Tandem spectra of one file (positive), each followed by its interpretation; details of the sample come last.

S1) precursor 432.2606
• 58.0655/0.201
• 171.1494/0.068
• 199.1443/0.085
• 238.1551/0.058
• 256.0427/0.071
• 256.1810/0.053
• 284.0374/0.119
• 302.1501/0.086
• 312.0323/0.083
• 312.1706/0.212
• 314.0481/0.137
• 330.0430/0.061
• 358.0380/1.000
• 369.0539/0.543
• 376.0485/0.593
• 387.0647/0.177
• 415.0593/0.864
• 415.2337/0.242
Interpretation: Composition C22H34N5O4+; not identified further. A better scan would help confirm this. Some main peaks are unassigned, so the spectrum may be mixed. Retention time: 275 s.

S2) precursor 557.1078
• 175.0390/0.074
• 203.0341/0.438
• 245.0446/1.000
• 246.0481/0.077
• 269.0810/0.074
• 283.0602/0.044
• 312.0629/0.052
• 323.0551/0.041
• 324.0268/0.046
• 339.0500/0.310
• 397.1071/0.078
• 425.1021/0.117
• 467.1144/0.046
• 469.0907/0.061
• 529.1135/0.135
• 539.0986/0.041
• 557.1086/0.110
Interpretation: Likely formula C30H20O11 ([M+H]+, ion C30H21O11+). Retention time: 275 s.
Annotated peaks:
m/z 175.0390 C10H7O3+
m/z 203.0341 C11H7O4+
m/z 245.0446 C13H9O5+
m/z 269.0810 C16H13O4+
m/z 283.0602 C16H11O5+
m/z 323.0551 C18H11O6+
m/z 339.0500 C18H11O7+
m/z 397.1071 C25H17O5+
m/z 425.1021 C26H17O6+
m/z 467.1144 C28H19O7+
m/z 469.0907 C27H17O8+
m/z 529.1135 C29H21O10+
m/z 539.0986 C30H19O10+
m/z 557.1086 precursor

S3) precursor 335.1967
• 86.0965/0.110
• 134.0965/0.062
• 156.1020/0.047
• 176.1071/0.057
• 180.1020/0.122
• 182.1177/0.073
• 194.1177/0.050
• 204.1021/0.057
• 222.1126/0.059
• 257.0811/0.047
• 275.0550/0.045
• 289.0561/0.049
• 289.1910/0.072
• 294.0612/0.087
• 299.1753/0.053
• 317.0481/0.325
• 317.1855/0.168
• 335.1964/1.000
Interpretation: Likely formula C18H26N2O4 ([M+H]+, ion C18H27N2O4+). A better scan would help confirm this. Retention time: 275 s.
Ranked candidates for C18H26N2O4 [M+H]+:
Simplicilliumtide H, CCC(C)C(NC(C)=O)C(=O)N(C)C(Cc1ccccc1)C(=O)O 22%
CC(=O)NC(CC(C)C)C(=O)N(C)C(Cc1ccccc1)C(=O)O (in silico) 6%
something else 72%
Annotated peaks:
m/z 86.0965 C5H12N+
m/z 134.0965 C9H12N+
m/z 156.1020 C8H14NO2+
m/z 176.1071 C11H14NO+
m/z 180.1020 C10H14NO2+
m/z 182.1177 C10H16NO2+
m/z 194.1177 C11H16NO2+
m/z 204.1021 C12H14NO2+
m/z 222.1126 C12H16NO3+
m/z 289.1910 C17H25N2O2+
m/z 299.1753 C18H23N2O2+
m/z 317.1855 C18H25N2O3+
m/z 335.1964 precursor

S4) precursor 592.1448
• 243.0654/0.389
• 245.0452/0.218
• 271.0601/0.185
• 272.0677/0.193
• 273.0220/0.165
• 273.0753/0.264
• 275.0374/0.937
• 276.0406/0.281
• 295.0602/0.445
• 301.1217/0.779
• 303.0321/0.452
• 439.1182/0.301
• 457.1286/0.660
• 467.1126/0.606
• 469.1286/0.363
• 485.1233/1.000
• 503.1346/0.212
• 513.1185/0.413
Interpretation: Ion formula probably C30H26NO12+. Retention time: 276 s.
Annotated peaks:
m/z 243.0654 C14H11O4+
m/z 245.0452 C13H9O5+
m/z 271.0601 C15H11O5+
m/z 272.0677 C15H12O5+•
m/z 273.0753 C15H13O5+
m/z 295.0602 C17H11O5+
m/z 301.1217 C21H17O2+
m/z 439.1182 C27H19O6+
m/z 457.1286 C27H21O7+
m/z 467.1126 C28H19O7+
m/z 469.1286 C28H21O7+
m/z 485.1233 C28H21O8+
m/z 503.1346 C28H23O9+
m/z 513.1185 C29H21O9+

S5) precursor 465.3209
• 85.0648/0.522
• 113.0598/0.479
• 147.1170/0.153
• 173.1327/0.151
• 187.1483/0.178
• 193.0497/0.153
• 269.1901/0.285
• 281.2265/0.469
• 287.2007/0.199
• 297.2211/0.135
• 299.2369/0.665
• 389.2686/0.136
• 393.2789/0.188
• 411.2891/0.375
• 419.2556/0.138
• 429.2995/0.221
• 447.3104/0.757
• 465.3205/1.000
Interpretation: Likely formula C27H44O6 ([M+H]+, ion C27H45O6+). Retention time: 276 s.
Annotated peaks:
m/z 85.0648 C5H9O+
m/z 113.0598 C6H9O2+
m/z 147.1170 C11H15+
m/z 173.1327 C13H17+
m/z 187.1483 C14H19+
m/z 193.0497 C10H9O4+
m/z 287.2007 C19H27O2+
m/z 299.2369 C21H31O+
m/z 389.2686 C24H37O4+
m/z 393.2789 C27H37O2+
m/z 411.2891 C27H39O3+
m/z 429.2995 C27H41O4+
m/z 447.3104 C27H43O5+
m/z 465.3205 precursor

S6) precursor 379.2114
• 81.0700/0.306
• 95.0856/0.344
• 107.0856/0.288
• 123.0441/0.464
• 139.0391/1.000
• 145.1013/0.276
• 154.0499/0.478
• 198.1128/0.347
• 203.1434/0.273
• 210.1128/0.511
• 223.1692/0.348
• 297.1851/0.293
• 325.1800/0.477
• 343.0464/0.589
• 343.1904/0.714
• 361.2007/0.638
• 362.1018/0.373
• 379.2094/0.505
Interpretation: Precursor loses H2O to 361.2007, 2 H2O to 343.1904, 3 H2O to 325.1800. Small ions: 154.0499 C7H8NO3+, 145.1013 C11H13+, 139.0391 C7H7O3+, 123.0441 C7H7O2+, 107.0856 C8H11+, 95.0856 C7H11+, 81.0700 C6H9+. Retention time: 276 s.

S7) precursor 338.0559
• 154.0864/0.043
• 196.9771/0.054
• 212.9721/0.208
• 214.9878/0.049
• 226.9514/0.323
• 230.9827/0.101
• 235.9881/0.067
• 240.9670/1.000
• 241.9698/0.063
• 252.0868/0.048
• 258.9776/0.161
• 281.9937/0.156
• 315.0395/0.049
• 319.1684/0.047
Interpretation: Reads as inorganic or metal-containing ion. Retention time: 277 s.

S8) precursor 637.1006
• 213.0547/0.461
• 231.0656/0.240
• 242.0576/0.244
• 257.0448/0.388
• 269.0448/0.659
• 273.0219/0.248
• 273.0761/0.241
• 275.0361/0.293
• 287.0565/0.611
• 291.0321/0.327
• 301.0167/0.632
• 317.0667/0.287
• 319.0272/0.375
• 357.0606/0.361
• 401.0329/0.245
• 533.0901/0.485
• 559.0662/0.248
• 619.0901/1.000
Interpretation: Ion formula probably C31H25O13S+. Retention time: 278 s.
Annotated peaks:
m/z 213.0547 C13H9O3+
m/z 231.0656 C13H11O4+
m/z 242.0576 C14H10O4+•
m/z 257.0448 C14H9O5+
m/z 269.0448 C15H9O5+
m/z 273.0219 C14H9O4S+
m/z 273.0761 C15H13O5+
m/z 291.0321 C14H11O5S+
m/z 301.0167 C15H9O5S+
m/z 317.0667 C16H13O7+
m/z 319.0272 C15H11O6S+
m/z 357.0606 C18H13O8+
m/z 401.0329 C19H13O8S+
m/z 533.0901 C28H21O9S+
m/z 619.0901 C31H23O12S+

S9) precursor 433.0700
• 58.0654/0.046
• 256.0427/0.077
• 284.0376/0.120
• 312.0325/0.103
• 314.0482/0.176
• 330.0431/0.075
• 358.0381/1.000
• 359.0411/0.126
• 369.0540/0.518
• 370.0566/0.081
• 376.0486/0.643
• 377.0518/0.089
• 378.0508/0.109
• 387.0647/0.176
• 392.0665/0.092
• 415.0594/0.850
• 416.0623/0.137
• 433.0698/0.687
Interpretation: Likely formula C19H16N2O8S ([M+H]+, ion C19H17N2O8S+). A better scan would help confirm this. Retention time: 278 s.
Annotated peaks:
m/z 58.0654 C3H8N+
m/z 256.0427 C14H10NO2S+
m/z 284.0376 C15H10NO3S+
m/z 312.0325 C16H10NO4S+
m/z 314.0482 C16H12NO4S+
m/z 330.0431 C16H12NO5S+
m/z 358.0381 C17H12NO6S+
m/z 369.0540 C18H13N2O5S+
m/z 376.0486 C17H14NO7S+
m/z 387.0647 C18H15N2O6S+
m/z 415.0594 C19H15N2O7S+
m/z 433.0698 precursor

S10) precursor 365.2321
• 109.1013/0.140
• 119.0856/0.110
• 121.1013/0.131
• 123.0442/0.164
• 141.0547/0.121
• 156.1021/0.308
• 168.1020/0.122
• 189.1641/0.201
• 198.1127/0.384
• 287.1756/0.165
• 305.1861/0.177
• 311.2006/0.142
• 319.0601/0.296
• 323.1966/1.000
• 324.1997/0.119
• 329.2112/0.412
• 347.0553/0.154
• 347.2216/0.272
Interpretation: Likely formula C21H32O5 ([M+H]+, ion C21H33O5+). Some main peaks are unassigned, so the spectrum may be mixed. Retention time: 280 s.

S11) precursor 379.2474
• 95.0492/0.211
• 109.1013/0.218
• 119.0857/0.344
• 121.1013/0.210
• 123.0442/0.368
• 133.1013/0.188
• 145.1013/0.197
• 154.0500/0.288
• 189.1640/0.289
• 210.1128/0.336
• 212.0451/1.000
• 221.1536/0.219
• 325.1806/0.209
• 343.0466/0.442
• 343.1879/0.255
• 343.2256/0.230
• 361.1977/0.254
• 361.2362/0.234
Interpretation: Likely formula C22H34O5 ([M+H]+, ion C22H35O5+). Retention time: 280 s.
Annotated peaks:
m/z 95.0492 C6H7O+
m/z 109.1013 C8H13+
m/z 119.0857 C9H11+
m/z 121.1013 C9H13+
m/z 123.0442 C7H7O2+
m/z 133.1013 C10H13+
m/z 145.1013 C11H13+
m/z 189.1640 C14H21+
m/z 221.1536 C14H21O2+

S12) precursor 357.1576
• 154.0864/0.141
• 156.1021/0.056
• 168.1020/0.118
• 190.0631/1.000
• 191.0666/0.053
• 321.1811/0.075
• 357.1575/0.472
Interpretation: Small ions: 156.1021 C8H14NO2+, 154.0864 C8H12NO2+. Tentative formulas, best first: C16H26N2O5P+ (score 0.37, explains 86%). Retention time: 280 s.

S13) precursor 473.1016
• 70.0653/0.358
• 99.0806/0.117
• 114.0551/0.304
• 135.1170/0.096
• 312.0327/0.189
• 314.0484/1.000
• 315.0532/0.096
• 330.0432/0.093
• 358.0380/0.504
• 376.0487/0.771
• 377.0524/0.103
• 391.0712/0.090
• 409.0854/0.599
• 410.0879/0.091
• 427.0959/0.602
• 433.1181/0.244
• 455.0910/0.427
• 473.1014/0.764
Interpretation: Likely formula C22H20N2O8S ([M+H]+, ion C22H21N2O8S+). Retention time: 281 s.
Annotated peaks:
m/z 70.0653 C4H8N+
m/z 99.0806 C6H11O+
m/z 114.0551 C5H8NO2+
m/z 135.1170 C10H15+
m/z 312.0327 C16H10NO4S+
m/z 314.0484 C16H12NO4S+
m/z 330.0432 C16H12NO5S+
m/z 358.0380 C17H12NO6S+
m/z 376.0487 C17H14NO7S+
m/z 409.0854 C21H17N2O5S+
m/z 427.0959 C21H19N2O6S+
m/z 455.0910 C22H19N2O7S+
m/z 473.1014 precursor

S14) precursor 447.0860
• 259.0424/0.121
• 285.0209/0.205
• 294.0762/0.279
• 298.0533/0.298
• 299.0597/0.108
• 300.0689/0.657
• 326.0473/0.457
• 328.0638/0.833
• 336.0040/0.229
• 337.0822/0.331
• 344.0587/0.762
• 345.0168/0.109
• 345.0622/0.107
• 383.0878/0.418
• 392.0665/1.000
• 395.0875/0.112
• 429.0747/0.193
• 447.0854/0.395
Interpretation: Likely formula C20H18N2O8S ([M+H]+, ion C20H19N2O8S+). Retention time: 281 s.
Annotated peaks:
m/z 259.0424 C14H11O3S+
m/z 285.0209 C15H9O4S+
m/z 294.0762 C17H12NO4+
m/z 298.0533 C16H12NO3S+
m/z 299.0597 C13H15O6S+
m/z 300.0689 C16H14NO3S+
m/z 326.0473 C17H12NO4S+
m/z 328.0638 C17H14NO4S+
m/z 336.0040 C13H8N2O7S+•
m/z 337.0822 C18H13N2O5+
m/z 344.0587 C17H14NO5S+
m/z 345.0168 C15H9N2O6S+
m/z 383.0878 C19H15N2O7+
m/z 392.0665 C17H16N2O7S+•
m/z 395.0875 C20H15N2O7+
m/z 429.0747 C20H17N2O7S+
m/z 447.0854 precursor

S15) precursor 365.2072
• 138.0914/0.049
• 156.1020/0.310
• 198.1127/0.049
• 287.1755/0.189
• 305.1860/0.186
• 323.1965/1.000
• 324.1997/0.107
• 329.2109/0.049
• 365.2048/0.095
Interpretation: Ion formula probably C19H29N2O5+. Retention time: 282 s.
Annotated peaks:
m/z 138.0914 C8H12NO+
m/z 156.1020 C8H14NO2+
m/z 198.1127 C10H16NO3+
m/z 287.1755 C17H23N2O2+
m/z 305.1860 C17H25N2O3+
m/z 323.1965 C17H27N2O4+
m/z 365.2048 precursor

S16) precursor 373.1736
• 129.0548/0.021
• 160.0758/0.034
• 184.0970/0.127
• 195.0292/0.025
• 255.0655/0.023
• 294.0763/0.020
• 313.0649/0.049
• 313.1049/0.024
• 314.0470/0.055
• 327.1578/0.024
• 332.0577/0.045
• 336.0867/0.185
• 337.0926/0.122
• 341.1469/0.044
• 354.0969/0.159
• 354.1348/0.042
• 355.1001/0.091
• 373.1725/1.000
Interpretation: Precursor loses CH4O to 341.1469. Small ions: 129.0548 C6H9O3+. Retention time: 284 s.

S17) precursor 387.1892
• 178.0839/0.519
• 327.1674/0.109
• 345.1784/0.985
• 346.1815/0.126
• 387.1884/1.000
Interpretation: Precursor loses C2H2O to 345.1784, C2H4O2 to 327.1674. Tentative formulas, best first: C19H28N2NaO5+ (score 0.09, explains 75%). Retention time: 285 s.

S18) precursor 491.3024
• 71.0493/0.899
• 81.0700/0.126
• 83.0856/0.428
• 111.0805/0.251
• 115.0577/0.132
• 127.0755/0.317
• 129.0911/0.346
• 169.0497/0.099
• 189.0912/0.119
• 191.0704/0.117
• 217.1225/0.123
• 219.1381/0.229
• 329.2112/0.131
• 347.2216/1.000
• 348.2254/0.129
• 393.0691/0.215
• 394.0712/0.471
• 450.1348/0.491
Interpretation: Ion formula probably C28H43O7+. Retention time: 285 s.
Annotated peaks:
m/z 71.0493 C4H7O+
m/z 81.0700 C6H9+
m/z 83.0856 C6H11+
m/z 111.0805 C7H11O+
m/z 127.0755 C7H11O2+
m/z 129.0911 C7H13O2+
m/z 169.0497 C8H9O4+
m/z 189.0912 C12H13O2+
m/z 191.0704 C11H11O3+
m/z 217.1225 C14H17O2+
m/z 219.1381 C14H19O2+
m/z 329.2112 C21H29O3+
m/z 347.2216 C21H31O4+

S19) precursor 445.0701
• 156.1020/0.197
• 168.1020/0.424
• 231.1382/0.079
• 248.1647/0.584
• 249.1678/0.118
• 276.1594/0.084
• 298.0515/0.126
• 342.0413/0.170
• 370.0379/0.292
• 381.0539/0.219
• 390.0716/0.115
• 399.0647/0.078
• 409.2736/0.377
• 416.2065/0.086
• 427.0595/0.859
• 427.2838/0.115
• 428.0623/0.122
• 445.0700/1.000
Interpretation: Ion formula probably C20H17N2O8S+. A better scan would help confirm this. Retention time: 286 s.

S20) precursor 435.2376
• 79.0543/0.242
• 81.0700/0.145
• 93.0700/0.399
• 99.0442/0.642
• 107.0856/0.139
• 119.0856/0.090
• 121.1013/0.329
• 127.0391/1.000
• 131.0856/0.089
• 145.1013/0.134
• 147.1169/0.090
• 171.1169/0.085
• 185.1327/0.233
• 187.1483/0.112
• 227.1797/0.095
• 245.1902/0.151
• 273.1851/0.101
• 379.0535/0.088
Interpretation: Ion formula probably C24H35O7+. This ion alone may not settle the call. Retention time: 286 s.
Annotated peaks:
m/z 79.0543 C6H7+
m/z 81.0700 C6H9+
m/z 93.0700 C7H9+
m/z 99.0442 C5H7O2+
m/z 107.0856 C8H11+
m/z 119.0856 C9H11+
m/z 121.1013 C9H13+
m/z 127.0391 C6H7O3+
m/z 131.0856 C10H11+
m/z 145.1013 C11H13+
m/z 147.1169 C11H15+
m/z 171.1169 C13H15+
m/z 185.1327 C14H17+
m/z 187.1483 C14H19+
m/z 227.1797 C17H23+
m/z 245.1902 C17H25O+
m/z 273.1851 C18H25O2+

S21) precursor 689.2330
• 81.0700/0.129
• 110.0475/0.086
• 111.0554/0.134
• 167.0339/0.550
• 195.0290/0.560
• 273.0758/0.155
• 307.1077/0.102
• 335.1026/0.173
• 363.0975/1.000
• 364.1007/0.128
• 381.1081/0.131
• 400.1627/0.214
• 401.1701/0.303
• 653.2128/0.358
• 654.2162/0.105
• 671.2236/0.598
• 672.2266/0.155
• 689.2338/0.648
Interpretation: Precursor loses H2O to 671.2236, 2 H2O to 653.2128. Small ions: 111.0554 C5H7N2O+, 81.0700 C6H9+. Tentative formulas, best first: C36H37N2O12+ (score 0.47, explains 92%). Retention time: 286 s.

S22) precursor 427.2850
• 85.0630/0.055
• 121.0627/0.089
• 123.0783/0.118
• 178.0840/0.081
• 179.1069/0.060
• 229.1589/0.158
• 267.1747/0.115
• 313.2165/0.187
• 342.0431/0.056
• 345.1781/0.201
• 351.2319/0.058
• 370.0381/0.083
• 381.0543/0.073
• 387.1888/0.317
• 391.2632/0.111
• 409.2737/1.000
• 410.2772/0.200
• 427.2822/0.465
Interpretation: Composition C27H39O4+; not identified further. A better scan would help confirm this. Retention time: 286 s.
Annotated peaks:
m/z 179.1069 C11H15O2+
m/z 229.1589 C16H21O+
m/z 267.1747 C19H23O+
m/z 313.2165 C21H29O2+
m/z 351.2319 C24H31O2+
m/z 391.2632 C27H35O2+
m/z 409.2737 C27H37O3+
m/z 427.2822 precursor

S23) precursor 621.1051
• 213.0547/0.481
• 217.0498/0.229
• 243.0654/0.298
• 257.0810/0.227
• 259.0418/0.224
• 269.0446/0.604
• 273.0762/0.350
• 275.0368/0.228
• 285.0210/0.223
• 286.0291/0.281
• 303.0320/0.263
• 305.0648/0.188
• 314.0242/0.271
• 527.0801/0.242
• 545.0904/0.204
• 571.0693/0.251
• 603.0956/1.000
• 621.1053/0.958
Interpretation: Precursor loses H2O to 603.0956. Tentative formulas, best first: C25H26NaO17+ (score 0.70, explains 92%); C23H29N2O14S2+ (score 0.14, explains 96%). The first would be C25H26O17 as [M+Na]+. Assuming C25H26NaO17+: peaks explained: 603.0956 C25H24NaO16+, 545.0904 C23H22NaO14+, 527.0801 C23H20NaO13+, 305.0648 C15H13O7+, 303.0320 C9H12NaO10+, 285.0210 C9H10NaO9+, 275.0368 C8H12NaO9+, 273.0762 C15H13O5+, 269.0446 C15H9O5+, 259.0418 C8H12NaO8+, 257.0810 C15H13O4+, 243.0654 C14H11O4+, 217.0498 C12H9O4+, 213.0547 C13H9O3+. Retention time: 288 s.

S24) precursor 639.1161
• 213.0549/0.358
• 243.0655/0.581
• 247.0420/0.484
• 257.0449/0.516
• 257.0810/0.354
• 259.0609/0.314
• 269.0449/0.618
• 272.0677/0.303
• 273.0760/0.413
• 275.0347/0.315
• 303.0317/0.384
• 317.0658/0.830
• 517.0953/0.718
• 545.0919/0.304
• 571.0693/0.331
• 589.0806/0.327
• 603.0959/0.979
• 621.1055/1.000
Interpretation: Ion formula probably C31H27O13S+. This ion alone may not settle the call. Retention time: 288 s.
Annotated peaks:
m/z 213.0549 C13H9O3+
m/z 243.0655 C14H11O4+
m/z 247.0420 C13H11O3S+
m/z 257.0449 C14H9O5+
m/z 257.0810 C15H13O4+
m/z 259.0609 C14H11O5+
m/z 269.0449 C15H9O5+
m/z 272.0677 C15H12O5+•
m/z 273.0760 C15H13O5+
m/z 303.0317 C15H11O5S+
m/z 317.0658 C16H13O7+
m/z 517.0953 C28H21O8S+
m/z 545.0919 C29H21O9S+
m/z 571.0693 C30H19O10S+
m/z 589.0806 C30H21O11S+
m/z 603.0959 C31H23O11S+
m/z 621.1055 C31H25O12S+

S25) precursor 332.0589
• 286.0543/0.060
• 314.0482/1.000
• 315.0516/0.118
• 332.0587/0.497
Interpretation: Ion formula probably C16H14NO5S+. Retention time: 288 s.
Ranked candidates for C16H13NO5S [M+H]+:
Altenusinoide B, COc1cc(O)c(C(=O)O)c(-c2cc(O)c3ncsc3c2C)c1 17%
Altenusinoide A, COc1cc(O)c(C(=O)O)c(-c2c(C)cc(O)c3ncsc23)c1 10%
something else 73%
Annotated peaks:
m/z 286.0543 C15H12NO3S+
m/z 314.0482 C16H12NO4S+
m/z 332.0587 precursor

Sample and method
Organism: Alternaria
Mass spectrometer: Q Exactive
Time: 3 weeks
Extract: ethyl acetate
Material: fungal culture extract
Method: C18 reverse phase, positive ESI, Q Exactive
Data set: Chemical and Genetic Fungal Diversity
